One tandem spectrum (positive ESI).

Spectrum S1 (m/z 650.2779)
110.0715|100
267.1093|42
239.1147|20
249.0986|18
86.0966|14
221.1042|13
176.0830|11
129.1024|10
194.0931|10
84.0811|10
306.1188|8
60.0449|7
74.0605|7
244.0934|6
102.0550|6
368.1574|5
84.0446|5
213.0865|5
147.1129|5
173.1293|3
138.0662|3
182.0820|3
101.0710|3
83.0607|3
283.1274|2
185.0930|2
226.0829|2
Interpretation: Fragments: 267.1093 C11H15N4O4+, 249.0986 C11H13N4O3+, 239.1147 C10H15N4O3+, 221.1042 C10H13N4O2+, 110.0715 C5H8N3+, 86.0966 C5H12N+. Ion formula probably C28H40N7O11+. (p = 0.69). Retention time: 26 s.
Chance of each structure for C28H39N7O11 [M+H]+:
CC(O)C(NC(=O)C(CCC(=O)O)NC(=O)C(N)Cc1cnc[nH]1)C(=O)NC(C(=O)NC(Cc1ccc(O)cc1)C(=O)O)C(C)O (in silico) 0.10
CC(O)C(NC(=O)C(Cc1cnc[nH]1)NC(=O)C(N)CCC(=O)O)C(=O)NC(C(=O)NC(Cc1ccc(O)cc1)C(=O)O)C(C)O (in silico) 0.03
something else 0.87

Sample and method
Organism or sample type: Mus musculus
Mass spectrometer: Q Exactive
Material: colon
Extract: methanol-water (1:1)
Method: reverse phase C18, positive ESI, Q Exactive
Project: ABX 3D Mouse Plates 1-16
Accession: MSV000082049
